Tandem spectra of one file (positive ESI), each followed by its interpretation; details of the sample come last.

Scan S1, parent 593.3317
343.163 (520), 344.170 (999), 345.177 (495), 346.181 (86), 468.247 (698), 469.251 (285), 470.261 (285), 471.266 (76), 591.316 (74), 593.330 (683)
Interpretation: Likely formula C33H44N4O6 ([M+H]+, ion C33H45N4O6+). Likely class: Tetrapyrroles and derivatives. Elutes at 4.4 min.
Candidates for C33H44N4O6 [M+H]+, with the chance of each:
  CCC1=C(C)C(=O)NC1CC1=NC(=Cc2[nH]c(CC3NC(=O)C(CC)C3C)c(C)c2CCC(=O)O)C(CCC(=O)O)=C1C (in silico), p=0.12
  CCC=C(C)C(Cc1[nH]c(C=C2N=C(CC3NC(=O)C(C)=C3CC)C(C)=C2CCC(=O)O)c(CCC(=O)O)c1C)NC=O, p=0.04
  other, p=0.84
Peaks:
  343.163: C19H23N2O4+
  468.247: C26H34N3O5+ (C7H11NO lost)
  470.261: C26H36N3O5+ (C7H9NO lost)
  593.330: precursor

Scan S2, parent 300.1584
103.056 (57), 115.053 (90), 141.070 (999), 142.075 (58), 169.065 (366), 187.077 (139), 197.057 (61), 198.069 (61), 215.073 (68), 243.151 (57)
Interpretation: Tentative composition C18H22NO3+. A better scan would help confirm this. Elutes at 5.1 min.
Peaks:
  115.053: C9H7+ (C9H15NO3 lost)
  141.070: C11H9+ (C7H13NO3 lost)
  169.065: C12H9O+ (C6H13NO2 lost)

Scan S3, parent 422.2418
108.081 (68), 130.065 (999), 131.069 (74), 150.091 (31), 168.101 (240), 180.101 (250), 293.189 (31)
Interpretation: Likely formula C25H31N3O3 ([M+H]+, ion C25H32N3O3+). Elutes at 5.4 min.
Peaks:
  108.081: C7H10N+
  130.065: C9H8N+
  168.101: C9H14NO2+
  180.101: C10H14NO2+

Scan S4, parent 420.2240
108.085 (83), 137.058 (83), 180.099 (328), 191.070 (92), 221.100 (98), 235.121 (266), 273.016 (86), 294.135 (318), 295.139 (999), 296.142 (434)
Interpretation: Tentative composition C25H30N3O3+. A better scan would help confirm this. Much of the strong signal is not assigned to this ion. Elutes at 4.5 min.

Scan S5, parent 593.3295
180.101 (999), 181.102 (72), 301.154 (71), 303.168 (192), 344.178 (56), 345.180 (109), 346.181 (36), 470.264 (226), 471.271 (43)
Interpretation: Tentatively Urobilinogen, CCC1=C(C)C(Cc2[nH]c(Cc3[nH]c(CC4NC(=O)C(C)=C4CC)c(C)c3CCC(=O)O)c(CCC(=O)O)c2C)NC1=O (C33H44N4O6, [M+H]+). Likely class: Tetrapyrroles and derivatives. Elutes at 5.6 min.
Candidates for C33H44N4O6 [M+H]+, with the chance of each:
  Urobilinogen, CCC1=C(C)C(Cc2[nH]c(Cc3[nH]c(CC4NC(=O)C(C)=C4CC)c(C)c3CCC(=O)O)c(CCC(=O)O)c2C)NC1=O, p=0.61
  CCC1=C(C)C(Cc2[nH]c(Cc3[nH]c(CC4NC(=O)C(CC)=C4C)c(C)c3CCC(=O)O)c(CCC(=O)O)c2C)NC1=O, p=0.06
  other, p=0.33
Peaks:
  180.101: C10H14NO2+
  301.154: C17H21N2O3+
  303.168: C17H23N2O3+
  344.178: C15H26N3O6+
  345.180: C19H25N2O4+

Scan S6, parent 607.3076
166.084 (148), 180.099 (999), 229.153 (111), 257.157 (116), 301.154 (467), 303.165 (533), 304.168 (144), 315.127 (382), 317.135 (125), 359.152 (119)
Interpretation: Tentative composition C33H43N4O7+. Likely class: Tetrapyrroles and derivatives. Elutes at 4.5 min.
Candidates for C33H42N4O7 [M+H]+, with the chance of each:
  CCC1=C(C)C(Cc2[nH]c(CC34NC(C=C5NC(=O)C(C)C5CC)=C(C)C3(CCC(=O)O)O4)c(CCC(=O)O)c2C)=NC1=O, p=0.10
  C=CC1=C(C)C(Cc2[nH]c(Cc3[nH]c(C=C4NC(=O)C(C)C4CC)c(C)c3CC(O)C(=O)O)c(CCC(=O)O)c2C)NC1=O, p=0.04
  other, p=0.86
Peaks:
  229.153: C11H21N2O3+
  301.154: C17H21N2O3+
  303.165: C12H23N4O5+
  315.127: C12H19N4O6+

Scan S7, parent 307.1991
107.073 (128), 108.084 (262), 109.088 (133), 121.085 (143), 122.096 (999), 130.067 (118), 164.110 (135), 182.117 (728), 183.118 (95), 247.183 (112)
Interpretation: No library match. Candidate ion formulas, none certain: C17H27N2O3+ (score 0.32, explains 47%). By mass alone: 122.096 C8H12N+, 121.085 C5H13O3+. Elutes at 4.7 min.

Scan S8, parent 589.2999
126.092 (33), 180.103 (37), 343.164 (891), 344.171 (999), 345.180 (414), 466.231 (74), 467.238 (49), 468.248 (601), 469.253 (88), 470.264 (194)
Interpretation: Likely formula C33H40N4O6 ([M+H]+, ion C33H41N4O6+). Likely class: Tetrapyrroles and derivatives. A better scan would help confirm this. Elutes at 4.4 min.
Candidates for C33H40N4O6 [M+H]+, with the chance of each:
  C=CC1=C(C)C(CC2=NC(=Cc3[nH]c(CC4NC(=O)C(C)=C4CC)c(C)c3CCC(=O)O)C(CCC(=O)O)=C2C)NC1=O, p=0.47
  other, p=0.53
Peaks:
  343.164: C19H23N2O4+
  345.180: C19H25N2O4+
  466.231: C26H32N3O5+ (C7H9NO lost)
  467.238: C28H35O6+ (C5H6N4 lost)

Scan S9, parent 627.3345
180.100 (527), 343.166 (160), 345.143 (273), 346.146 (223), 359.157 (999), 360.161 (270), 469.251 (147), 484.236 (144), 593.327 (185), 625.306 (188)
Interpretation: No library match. Candidate ion formulas, none certain: C33H47N4O8+ (score 0.14, explains 91%). Elutes at 4.2 min.

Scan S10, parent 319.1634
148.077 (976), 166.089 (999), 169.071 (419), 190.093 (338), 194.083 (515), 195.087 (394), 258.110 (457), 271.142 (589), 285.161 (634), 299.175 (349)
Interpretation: Ion formula C17H23N2O4+; adduct and structure open. A better scan would help confirm this. Elutes at 4.2 min.

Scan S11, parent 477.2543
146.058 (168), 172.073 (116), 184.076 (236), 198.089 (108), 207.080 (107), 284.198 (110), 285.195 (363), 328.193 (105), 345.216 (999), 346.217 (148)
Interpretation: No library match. No confident formula. Neutral losses: C5H8O4 to 345.216. Elutes at 4.8 min.

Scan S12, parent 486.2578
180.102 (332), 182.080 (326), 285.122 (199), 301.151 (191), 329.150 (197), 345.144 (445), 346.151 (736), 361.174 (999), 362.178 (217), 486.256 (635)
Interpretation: Likely formula C26H35N3O6 ([M+H]+, ion C26H36N3O6+). Elutes at 4.9 min.
Peaks:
  180.102: C10H14NO2+
  182.080: C9H12NO3+
  285.122: C16H17N2O3+
  345.144: C18H21N2O5+ (C8H15NO lost)
  361.174: C19H25N2O5+ (C7H11NO lost)
  486.256: precursor

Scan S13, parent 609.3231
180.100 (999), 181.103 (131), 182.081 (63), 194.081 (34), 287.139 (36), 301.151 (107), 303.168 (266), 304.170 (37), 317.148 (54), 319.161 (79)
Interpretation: Likely formula C33H44N4O7 ([M+H]+, ion C33H45N4O7+). Likely class: Tetrapyrroles and derivatives. Elutes at 4.7 min.
Candidates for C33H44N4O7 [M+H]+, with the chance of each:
  CCC1=C(C)C(Cc2[nH]c(Cc3[nH]c(CC4NC(=O)C(C)=C4CCO)c(C)c3CCC(=O)O)c(CCC(=O)O)c2C)NC1=O, p=0.30
  CC=C1C(=O)NC(Cc2[nH]c(Cc3[nH]c(=CC4NC(=O)C(C)C4CC)c(=CO)c3CCC(=O)O)c(CCC(=O)O)c2C)C1C, p=0.04
  CCC1C(=O)NC(Cc2[nH]c(Cc3[nH]c(C=C4NC(=O)C(C)C4CC)c(C)c3CCC(=O)O)c(CCC(=O)O)c2C)C1=CO, p=0.04
  other, p=0.62
Peaks:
  182.081: C9H12NO3+
  303.168: C17H23N2O3+
  317.148: C17H21N2O4+
  319.161: C12H23N4O6+

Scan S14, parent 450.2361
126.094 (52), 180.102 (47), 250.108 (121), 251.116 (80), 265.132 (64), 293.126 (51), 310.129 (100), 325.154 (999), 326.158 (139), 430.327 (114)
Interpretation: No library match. Candidate ion formulas, none certain: C26H32N3O4+ (score 0.32, explains 79%). Elutes at 4.6 min.

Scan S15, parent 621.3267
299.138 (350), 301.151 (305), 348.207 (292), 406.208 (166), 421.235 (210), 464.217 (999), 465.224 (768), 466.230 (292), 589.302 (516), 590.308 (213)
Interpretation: Likely formula C34H44N4O7 ([M+H]+, ion C34H45N4O7+). Elutes at 5.1 min.
Peaks:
  299.138: C17H19N2O3+
  348.207: C22H26N3O+
  421.235: C27H33O4+
  465.224: C28H33O6+ (C6H12N4O lost)
  466.230: C26H32N3O5+ (C8H13NO2 lost)
  589.302: C33H41N4O6+ (CH4O lost)

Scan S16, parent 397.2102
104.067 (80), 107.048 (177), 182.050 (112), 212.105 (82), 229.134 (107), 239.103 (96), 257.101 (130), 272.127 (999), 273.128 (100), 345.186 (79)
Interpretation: Likely formula C23H28N2O4 ([M+H]+, ion C23H29N2O4+). Elutes at 4.8 min.
Peaks:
  107.048: C7H7O+
  212.105: C14H14NO+ (C9H15NO3 lost)
  229.134: C14H17N2O+ (C9H12O3 lost)
  239.103: C11H15N2O4+ (C12H14 lost)
  272.127: C16H18NO3+ (C7H11NO lost)

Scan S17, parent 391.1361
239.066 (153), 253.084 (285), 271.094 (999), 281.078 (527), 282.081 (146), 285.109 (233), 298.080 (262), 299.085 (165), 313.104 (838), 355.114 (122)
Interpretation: Tentative composition C20H23O8+. Elutes at 4.2 min.
Peaks:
  253.084: C16H13O3+ (C4H10O5 lost)
  271.094: C16H15O4+ (C4H8O4 lost)
  281.078: C17H13O4+ (C3H10O4 lost)
  285.109: C17H17O4+ (C3H6O4 lost)
  313.104: C18H17O5+ (C2H6O3 lost)
  355.114: C20H19O6+ (2 H2O lost)

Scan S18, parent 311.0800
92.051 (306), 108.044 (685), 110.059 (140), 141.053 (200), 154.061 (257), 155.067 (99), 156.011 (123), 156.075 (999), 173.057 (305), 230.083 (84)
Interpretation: Likely Sulfadimethoxine, COc1cc(NS(=O)(=O)c2ccc(N)cc2)nc(OC)n1 (C12H14N4O4S, [M+H]+). Likely class: Benzene and substituted derivatives. Elutes at 4.3 min.
Candidates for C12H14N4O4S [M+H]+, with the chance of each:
  Sulfadimethoxine, COc1cc(NS(=O)(=O)c2ccc(N)cc2)nc(OC)n1, p=0.76
  Sulfadoxine, COc1ncnc(NS(=O)(=O)c2ccc(N)cc2)c1OC, p=0.08
  sulphamoprine, COc1cc(OC)nc(NS(=O)(=O)c2ccc(N)cc2)n1, p=0.07
  other, p=0.09
Peaks:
  108.044: C6H6NO+
  110.059: C6H8NO+
  154.061: C6H8N3O2+ (piece *Nc1cc(OC)nc(OC)n1)
  156.011: C6H6NO2S+ (piece *S(=O)(=O)c1ccc(N)cc1)
  156.075: C6H10N3O2+ (piece *Nc1cc(OC)nc(OC)n1)

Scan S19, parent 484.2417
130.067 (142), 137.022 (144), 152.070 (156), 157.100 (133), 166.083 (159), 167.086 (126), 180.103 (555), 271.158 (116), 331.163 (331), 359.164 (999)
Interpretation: Likely formula C26H33N3O6 ([M+H]+, ion C26H34N3O6+). Likely class: Tetrapyrroles and derivatives. A better scan would help confirm this. Elutes at 4.8 min.
Peaks:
  137.022: C7H5O3+
  152.070: C8H10NO2+
  157.100: C12H13+
  167.086: C13H11+
  180.103: C10H14NO2+
  331.163: C18H23N2O4+ (C8H11NO2 lost)
  359.164: C24H23O3+ (C2H11N3O3 lost)

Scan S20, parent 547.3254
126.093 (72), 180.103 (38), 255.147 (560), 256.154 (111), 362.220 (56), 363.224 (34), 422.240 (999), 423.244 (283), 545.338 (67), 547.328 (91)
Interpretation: Likely formula C32H42N4O4 ([M+H]+, ion C32H43N4O4+). Likely class: Tetrapyrroles and derivatives. Elutes at 5.4 min.
Peaks:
  255.147: C16H19N2O+
  256.154: C13H22NO4+
  362.220: C23H28N3O+ (C9H15NO3 lost)
  422.240: C25H32N3O3+ (C7H11NO lost)
  547.328: precursor

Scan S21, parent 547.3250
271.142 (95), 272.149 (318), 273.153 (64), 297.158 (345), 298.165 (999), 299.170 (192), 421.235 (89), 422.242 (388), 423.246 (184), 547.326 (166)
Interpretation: Tentative composition C32H43N4O4+. A better scan would help confirm this. Elutes at 4.7 min.
Peaks:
  271.142: C16H19N2O2+
  297.158: C18H21N2O2+
  421.235: C27H33O4+ (C5H10N4 lost)
  422.242: C25H32N3O3+ (C7H11NO lost)
  547.326: precursor

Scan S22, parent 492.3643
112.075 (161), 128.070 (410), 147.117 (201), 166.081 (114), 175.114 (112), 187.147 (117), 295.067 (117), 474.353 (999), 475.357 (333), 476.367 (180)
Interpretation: Tentative composition C29H50NO5+. Elutes at 4.2 min.
Peaks:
  112.075: C6H10NO+
  128.070: C6H10NO2+
  147.117: C11H15+
  187.147: C14H19+
  474.353: C29H48NO4+ (H2O lost)

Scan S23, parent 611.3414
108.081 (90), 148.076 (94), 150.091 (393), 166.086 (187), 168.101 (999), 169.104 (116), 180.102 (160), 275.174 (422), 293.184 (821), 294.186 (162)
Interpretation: Tentative composition C33H47N4O7+. Likely class: Tetrapyrroles and derivatives. Elutes at 5.0 min.
Peaks:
  108.081: C7H10N+
  148.076: C9H10NO+
  150.091: C9H12NO+
  166.086: C9H12NO2+
  168.101: C9H14NO2+
  180.102: C10H14NO2+
  275.174: C16H23N2O2+
  293.184: C16H25N2O3+

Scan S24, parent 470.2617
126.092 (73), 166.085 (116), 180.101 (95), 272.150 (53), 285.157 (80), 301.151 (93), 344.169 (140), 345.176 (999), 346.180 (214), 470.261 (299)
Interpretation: Tentative composition C26H36N3O5+. A better scan would help confirm this. Much of the strong signal is not assigned to this ion. Elutes at 4.2 min.

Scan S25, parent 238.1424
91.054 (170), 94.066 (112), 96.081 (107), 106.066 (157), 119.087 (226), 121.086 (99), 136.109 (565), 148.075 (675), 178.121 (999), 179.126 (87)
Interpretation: Likely formula C13H19NO3 ([M+H]+, ion C13H20NO3+). A better scan would help confirm this. Elutes at 5.2 min.
Peaks:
  91.054: C7H7+ (C6H13NO3 lost)
  94.066: C6H8N+ (C7H12O3 lost)
  96.081: C6H10N+ (C7H10O3 lost)
  121.086: C5H13O3+ (C8H7N lost)
  148.075: C9H10NO+ (C4H10O2 lost)
  178.121: C11H16NO+ (C2H4O2 lost)

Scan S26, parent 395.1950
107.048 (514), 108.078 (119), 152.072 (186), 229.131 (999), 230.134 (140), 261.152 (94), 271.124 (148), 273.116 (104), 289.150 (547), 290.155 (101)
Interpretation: Tentative composition C23H27N2O4+. Elutes at 5.3 min.
Peaks:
  107.048: C7H7O+
  229.131: C14H17N2O+ (C9H10O3 lost)

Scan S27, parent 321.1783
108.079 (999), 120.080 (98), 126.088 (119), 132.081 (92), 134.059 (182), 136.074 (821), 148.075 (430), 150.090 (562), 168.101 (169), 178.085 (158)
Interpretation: Likely formula C17H24N2O4 ([M+H]+, ion C17H25N2O4+). A better scan would help confirm this. Elutes at 4.2 min.
Peaks:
  108.079: C7H10N+
  120.080: C8H10N+
  132.081: C9H10N+ (C8H15NO4 lost)
  134.059: C8H8NO+ (C9H17NO3 lost)
  136.074: C8H10NO+ (C9H15NO3 lost)
  148.075: C9H10NO+ (C8H15NO3 lost)
  150.090: C9H12NO+ (C8H13NO3 lost)
  168.101: C9H14NO2+ (C8H11NO2 lost)
  178.085: C10H12NO2+ (C7H13NO2 lost)

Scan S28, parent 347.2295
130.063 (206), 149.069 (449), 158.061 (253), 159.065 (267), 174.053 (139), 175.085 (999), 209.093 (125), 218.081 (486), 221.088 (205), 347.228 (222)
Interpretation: Likely formula C20H30N2O3 ([M+H]+, ion C20H31N2O3+). Elutes at 5.5 min.
Peaks:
  130.063: C9H8N+
  174.053: C10H8NO2+ (C10H23NO lost)
  175.085: C10H11N2O+ (C10H20O2 lost)
  218.081: C12H12NO3+ (C8H19N lost)
  347.228: precursor

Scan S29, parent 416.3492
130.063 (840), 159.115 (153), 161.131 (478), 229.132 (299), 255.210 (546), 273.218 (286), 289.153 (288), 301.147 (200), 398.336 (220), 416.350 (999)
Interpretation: Tentatively Tomatidine, CC1CCC2(NC1)OC1CC3C4CCC5CC(O)CCC5(C)C4CCC3(C)C1C2C (C27H45NO2, [M+H]+). Elutes at 5.4 min.

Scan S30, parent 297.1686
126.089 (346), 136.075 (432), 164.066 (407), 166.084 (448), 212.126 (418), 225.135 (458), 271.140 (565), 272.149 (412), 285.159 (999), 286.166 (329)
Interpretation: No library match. No confident formula. Elutes at 4.4 min.

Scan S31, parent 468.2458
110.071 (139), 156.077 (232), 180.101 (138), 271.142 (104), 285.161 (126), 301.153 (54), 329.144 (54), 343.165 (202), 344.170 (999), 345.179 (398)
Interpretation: Tentative composition C26H34N3O5+. Possibly formed in the source. Elutes at 4.2 min.
Peaks:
  110.071: C5H8N3+
  180.101: C10H14NO2+
  271.142: C16H19N2O2+ (C10H15NO3 lost)
  301.153: C17H21N2O3+ (C9H13NO2 lost)
  343.165: C19H23N2O4+ (C7H11NO lost)
  345.179: C19H25N2O4+ (C7H9NO lost)

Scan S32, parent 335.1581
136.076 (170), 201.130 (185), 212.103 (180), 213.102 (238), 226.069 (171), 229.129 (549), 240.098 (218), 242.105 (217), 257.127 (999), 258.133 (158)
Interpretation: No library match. No confident formula. Elutes at 4.2 min.

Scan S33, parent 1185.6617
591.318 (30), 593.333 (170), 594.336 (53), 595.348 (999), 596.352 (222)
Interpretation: Tentative composition C66H89N8O12+. Another ion of the same compound would help confirm this. Much of the strong signal is not assigned to this ion. Elutes at 4.4 min.

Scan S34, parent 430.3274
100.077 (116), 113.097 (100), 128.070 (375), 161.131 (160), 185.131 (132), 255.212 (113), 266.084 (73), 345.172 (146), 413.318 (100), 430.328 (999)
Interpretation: Tentative composition C27H44NO3+. Elutes at 4.5 min.

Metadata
The study covers: Homo sapiens, Bacteria
Instrument: Orbitrap Fusion
Preparation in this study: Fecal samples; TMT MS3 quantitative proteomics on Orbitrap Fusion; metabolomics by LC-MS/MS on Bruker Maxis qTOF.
Project: UC Severity Multiomics MSV000082094
